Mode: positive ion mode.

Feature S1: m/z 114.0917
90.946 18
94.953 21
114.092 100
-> Best ion formula, uncertain: C6H12NO+. May be an in-source fragment. Retention time: 244 s.

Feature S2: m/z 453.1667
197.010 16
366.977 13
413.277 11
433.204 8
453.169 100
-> Best ion formula, uncertain: C24H30KO6+. This ion alone may not settle the call. Retention time: 314 s.

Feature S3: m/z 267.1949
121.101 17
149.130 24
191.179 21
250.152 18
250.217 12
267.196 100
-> Best ion formula, uncertain: C16H27O3+. Retention time: 405 s.

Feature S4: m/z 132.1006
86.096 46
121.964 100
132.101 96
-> Best ion formula, uncertain: C6H14NO2+. A better scan would help confirm this. Retention time: 442 s.

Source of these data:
MS platform: maXis
Run type: blank
Dataset: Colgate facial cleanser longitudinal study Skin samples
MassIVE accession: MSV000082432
